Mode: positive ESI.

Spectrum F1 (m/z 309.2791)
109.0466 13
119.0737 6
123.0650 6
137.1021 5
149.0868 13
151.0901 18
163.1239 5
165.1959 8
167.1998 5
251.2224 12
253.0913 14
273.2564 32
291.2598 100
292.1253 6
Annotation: Best ion formula, uncertain: C20H37O2+. This scan alone may not settle the call. Much of the strong signal is not assigned to this ion. RT = 19.0 min

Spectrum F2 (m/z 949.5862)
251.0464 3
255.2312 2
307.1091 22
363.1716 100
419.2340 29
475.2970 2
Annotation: Best ion formula, uncertain: C56H87O8P2+. Confidence 0.68. RT = 19.0 min.
Assigned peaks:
  307.1091: C16H20O4P+
Candidates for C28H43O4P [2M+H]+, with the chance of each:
  bis(2,4-ditert-butylphenyl) hydrogen phosphate, CC(C)(C)c1ccc(OP(=O)(O)Oc2ccc(C(C)(C)C)cc2C(C)(C)C)c(C(C)(C)C)c1: 0.30
  something else: 0.70

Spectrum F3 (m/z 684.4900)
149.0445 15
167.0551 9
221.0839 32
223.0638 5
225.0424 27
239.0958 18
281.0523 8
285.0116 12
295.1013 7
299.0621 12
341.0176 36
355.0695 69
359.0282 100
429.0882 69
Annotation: Likely siloxane background ion. Confidence 0.95. RT = 19.0 min

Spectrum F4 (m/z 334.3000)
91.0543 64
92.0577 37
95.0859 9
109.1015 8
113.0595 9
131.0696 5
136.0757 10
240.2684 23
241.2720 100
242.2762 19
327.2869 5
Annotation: Fragments with one fitting formula: 109.1015 C8H13+, 95.0859 C7H11+, 91.0543 C7H7+. RT = 19.1 min

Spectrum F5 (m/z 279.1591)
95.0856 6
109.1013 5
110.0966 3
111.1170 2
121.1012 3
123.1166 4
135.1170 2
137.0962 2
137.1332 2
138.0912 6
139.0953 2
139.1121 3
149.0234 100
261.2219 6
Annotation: C16H23O4+; most likely C16H22O4 as [M+H]+. No structure assigned. Class: Benzene and substituted derivatives. Confidence 0.95. RT = 19.2 min.
Assigned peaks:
  95.0856: C7H11+
  109.1013: C8H13+
  149.0234: C8H5O3+
Candidates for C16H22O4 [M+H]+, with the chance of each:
  Dibutyl phthalate, CCCCOC(=O)c1ccccc1C(=O)OCCCC: 0.30
  Diisobutyl phthalate, CC(C)COC(=O)c1ccccc1C(=O)OCC(C)C: 0.07
  MEHP, CCCCC(CC)COC(=O)c1ccccc1C(=O)O: 0.05
  something else: 0.58

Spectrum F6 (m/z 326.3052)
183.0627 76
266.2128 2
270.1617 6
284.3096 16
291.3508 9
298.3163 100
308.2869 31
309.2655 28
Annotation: Best ion formula, uncertain: C20H40NO2+. Much of the strong signal is not assigned to this ion. RT = 19.2 min

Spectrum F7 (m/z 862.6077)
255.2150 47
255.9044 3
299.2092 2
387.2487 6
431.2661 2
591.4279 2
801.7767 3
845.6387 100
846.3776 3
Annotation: Best ion formula, uncertain: C42H88NO16+. This scan alone may not settle the call. Much of the strong signal is not assigned to this ion. RT = 19.3 min

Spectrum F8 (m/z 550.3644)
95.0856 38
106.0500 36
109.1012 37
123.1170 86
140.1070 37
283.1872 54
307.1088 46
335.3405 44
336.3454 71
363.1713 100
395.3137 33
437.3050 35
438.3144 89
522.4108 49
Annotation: Fragments with one fitting formula: 123.1170 C9H15+, 109.1012 C8H13+, 106.0500 C3H8NO3+, 95.0856 C7H11+. RT = 19.3 min

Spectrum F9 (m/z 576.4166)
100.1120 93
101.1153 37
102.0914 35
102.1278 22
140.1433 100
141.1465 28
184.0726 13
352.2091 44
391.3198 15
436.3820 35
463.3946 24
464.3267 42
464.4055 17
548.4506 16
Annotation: Fragments with one fitting formula: 140.1433 C9H18N+, 102.1278 C6H16N+, 100.1120 C6H14N+. RT = 19.4 min

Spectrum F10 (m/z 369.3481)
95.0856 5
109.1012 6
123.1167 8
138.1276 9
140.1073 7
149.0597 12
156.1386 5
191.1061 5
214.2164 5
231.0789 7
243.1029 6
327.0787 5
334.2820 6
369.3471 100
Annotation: Candidate ion formulas, none certain: C22H45N2O2+ (score 0.09, explains 59%). Fragments with one fitting formula: 138.1276 C9H16N+, 123.1167 C9H15+, 109.1012 C8H13+, 95.0856 C7H11+. RT = 19.5 min

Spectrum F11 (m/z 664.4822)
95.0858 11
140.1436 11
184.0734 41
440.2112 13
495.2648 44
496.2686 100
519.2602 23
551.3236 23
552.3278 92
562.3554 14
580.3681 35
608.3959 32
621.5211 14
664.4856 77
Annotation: Fragments with one fitting formula: 140.1436 C9H18N+, 95.0858 C7H11+. RT = 19.5 min

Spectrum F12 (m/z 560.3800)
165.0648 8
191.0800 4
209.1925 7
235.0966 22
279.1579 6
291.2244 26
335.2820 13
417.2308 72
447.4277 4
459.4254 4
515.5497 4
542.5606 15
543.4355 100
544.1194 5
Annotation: Best ion formula, uncertain: C29H54NO9+. This scan alone may not settle the call. Much of the strong signal is not assigned to this ion. RT = 19.6 min

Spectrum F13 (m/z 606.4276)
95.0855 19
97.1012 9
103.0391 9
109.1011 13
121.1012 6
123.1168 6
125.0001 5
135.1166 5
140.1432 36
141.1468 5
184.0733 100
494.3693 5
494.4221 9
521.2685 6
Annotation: Candidate ion formulas, none certain: C35H61NO5P+ (score 0.13, explains 89%). Fragments with one fitting formula: 140.1432 C9H18N+, 135.1166 C10H15+, 123.1168 C9H15+, 121.1012 C9H13+, 109.1011 C8H13+, 103.0391 C4H7O3+, 97.1012 C7H13+, 95.0855 C7H11+. RT = 19.6 min

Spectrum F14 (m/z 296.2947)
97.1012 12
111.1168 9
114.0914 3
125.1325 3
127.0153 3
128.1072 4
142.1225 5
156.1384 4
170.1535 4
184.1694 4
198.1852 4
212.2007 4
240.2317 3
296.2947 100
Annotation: C19H38NO+; most likely C19H37NO as [M+H]+. No structure assigned. Confidence 0.96. RT = 19.6 min.
Assigned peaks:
  97.1012: C7H13+
  111.1168: C8H15+
  114.0914: C6H12NO+
  125.1325: C9H17+
  128.1072: C7H14NO+
  142.1225: C8H16NO+
  156.1384: C9H18NO+
  170.1535: C10H20NO+
  184.1694: C11H22NO+
  198.1852: C12H24NO+ (loss of C7H14)
  212.2007: C13H26NO+ (loss of C6H12)
  240.2317: C15H30NO+ (loss of C4H8)
  296.2947: precursor

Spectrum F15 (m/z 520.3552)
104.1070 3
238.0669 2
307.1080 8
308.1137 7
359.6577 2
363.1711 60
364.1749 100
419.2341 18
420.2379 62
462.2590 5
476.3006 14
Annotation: Best ion formula, uncertain: C30H51NO4P+. This scan alone may not settle the call. Much of the strong signal is not assigned to this ion. RT = 19.8 min

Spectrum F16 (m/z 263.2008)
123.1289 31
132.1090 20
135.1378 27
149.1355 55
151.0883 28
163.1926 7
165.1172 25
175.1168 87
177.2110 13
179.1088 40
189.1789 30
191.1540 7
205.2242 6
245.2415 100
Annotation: The ion is C17H27O2+. This scan alone may not settle the call. Much of the strong signal is not assigned to this ion. RT = 19.9 min

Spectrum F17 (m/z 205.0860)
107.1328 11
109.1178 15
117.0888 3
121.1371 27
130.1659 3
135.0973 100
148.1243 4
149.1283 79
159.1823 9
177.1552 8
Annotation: The ion is C12H13O3+. This scan alone may not settle the call. Much of the strong signal is not assigned to this ion. RT = 19.9 min

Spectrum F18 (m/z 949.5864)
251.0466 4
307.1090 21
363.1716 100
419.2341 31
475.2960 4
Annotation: Best ion formula, uncertain: C56H87O8P2+. Confidence 0.68. RT = 20.0 min.
Candidates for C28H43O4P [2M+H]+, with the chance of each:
  bis(2,4-ditert-butylphenyl) hydrogen phosphate, CC(C)(C)c1ccc(OP(=O)(O)Oc2ccc(C(C)(C)C)cc2C(C)(C)C)c(C(C)(C)C)c1: 0.30
  something else: 0.70

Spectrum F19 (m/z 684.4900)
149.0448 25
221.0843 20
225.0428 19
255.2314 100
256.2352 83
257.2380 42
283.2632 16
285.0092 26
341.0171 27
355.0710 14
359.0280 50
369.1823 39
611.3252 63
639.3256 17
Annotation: Likely siloxane background ion. This scan alone may not settle the call. Confidence 0.75. RT = 20.0 min

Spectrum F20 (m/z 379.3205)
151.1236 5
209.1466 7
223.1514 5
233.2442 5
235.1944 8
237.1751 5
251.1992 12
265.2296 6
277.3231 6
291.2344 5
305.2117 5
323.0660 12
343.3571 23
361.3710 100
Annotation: The ion is C24H43O3+. This scan alone may not settle the call. Much of the strong signal is not assigned to this ion. RT = 20.1 min

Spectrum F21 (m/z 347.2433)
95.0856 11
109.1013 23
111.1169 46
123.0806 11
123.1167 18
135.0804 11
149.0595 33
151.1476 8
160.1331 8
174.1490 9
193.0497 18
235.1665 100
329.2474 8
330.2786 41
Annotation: Fragments with one fitting formula: 151.1476 C11H19+, 123.1167 C9H15+, 111.1169 C8H15+, 109.1013 C8H13+, 95.0856 C7H11+. RT = 20.2 min

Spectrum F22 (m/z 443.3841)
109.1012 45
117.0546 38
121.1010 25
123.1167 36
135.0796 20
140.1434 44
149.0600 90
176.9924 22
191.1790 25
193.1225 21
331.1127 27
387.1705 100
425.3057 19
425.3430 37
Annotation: Fragments with one fitting formula: 140.1434 C9H18N+, 123.1167 C9H15+, 121.1010 C9H13+, 117.0546 C5H9O3+, 109.1012 C8H13+. RT = 20.2 min

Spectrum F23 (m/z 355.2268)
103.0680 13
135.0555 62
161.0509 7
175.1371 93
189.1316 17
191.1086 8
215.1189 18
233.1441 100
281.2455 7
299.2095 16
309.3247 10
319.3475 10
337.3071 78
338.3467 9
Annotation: Best ion formula, uncertain: C23H31O3+. This scan alone may not settle the call. Much of the strong signal is not assigned to this ion. RT = 20.2 min

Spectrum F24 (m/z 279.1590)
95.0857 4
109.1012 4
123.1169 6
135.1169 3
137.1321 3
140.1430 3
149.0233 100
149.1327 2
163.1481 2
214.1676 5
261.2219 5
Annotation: C16H23O4+; most likely C16H22O4 as [M+H]+. No structure assigned. Class: Benzene and substituted derivatives. Confidence 1.00. RT = 20.3 min.
Assigned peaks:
  109.1012: C8H13+
  123.1169: C9H15+
  149.0233: C8H5O3+
Candidates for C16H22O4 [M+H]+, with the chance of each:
  Diisobutyl phthalate, CC(C)COC(=O)c1ccccc1C(=O)OCC(C)C: 0.17
  Octyl hydrogen phthalate, CCCCCCCCOC(=O)c1ccccc1C(=O)O: 0.12
  Dibutyl phthalate, CCCCOC(=O)c1ccccc1C(=O)OCCCC: 0.08
  MEHP, CCCCC(CC)COC(=O)c1ccccc1C(=O)O: 0.08
  something else: 0.55

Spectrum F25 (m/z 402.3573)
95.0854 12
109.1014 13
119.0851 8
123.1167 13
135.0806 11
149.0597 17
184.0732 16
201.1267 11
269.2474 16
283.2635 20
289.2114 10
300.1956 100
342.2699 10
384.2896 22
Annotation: Best ion formula, uncertain: C23H48NO4+. This scan alone may not settle the call. RT = 20.3 min

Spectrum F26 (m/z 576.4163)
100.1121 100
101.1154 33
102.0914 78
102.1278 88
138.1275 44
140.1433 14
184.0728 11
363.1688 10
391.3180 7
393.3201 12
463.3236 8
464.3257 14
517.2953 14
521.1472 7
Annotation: Fragments with one fitting formula: 140.1433 C9H18N+, 138.1275 C9H16N+, 102.1278 C6H16N+, 100.1121 C6H14N+. RT = 20.5 min

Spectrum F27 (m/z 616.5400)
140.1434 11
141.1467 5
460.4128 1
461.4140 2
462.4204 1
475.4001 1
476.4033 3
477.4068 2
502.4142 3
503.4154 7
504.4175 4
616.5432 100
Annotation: Likely inorganic or metal-containing ion. This scan alone may not settle the call. Confidence 0.78. RT = 20.5 min

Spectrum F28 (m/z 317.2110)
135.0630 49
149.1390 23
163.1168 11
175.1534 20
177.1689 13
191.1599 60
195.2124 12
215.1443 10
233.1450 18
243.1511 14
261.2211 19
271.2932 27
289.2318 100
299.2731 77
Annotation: The ion is C20H29O3+. This scan alone may not settle the call. Much of the strong signal is not assigned to this ion. RT = 20.7 min

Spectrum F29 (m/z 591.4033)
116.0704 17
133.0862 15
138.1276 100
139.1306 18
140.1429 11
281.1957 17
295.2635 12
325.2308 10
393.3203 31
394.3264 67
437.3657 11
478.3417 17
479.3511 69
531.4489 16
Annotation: Fragments with one fitting formula: 140.1429 C9H18N+, 138.1276 C9H16N+, 116.0704 C5H10NO2+. RT = 20.7 min

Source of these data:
Source: Homo sapiens
MS platform: LTQ Orbitrap Velos
Method: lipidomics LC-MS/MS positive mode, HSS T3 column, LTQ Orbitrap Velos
Treatment: mock infection
Material: primary human airway epithelial cells
Time: 36 h
Project: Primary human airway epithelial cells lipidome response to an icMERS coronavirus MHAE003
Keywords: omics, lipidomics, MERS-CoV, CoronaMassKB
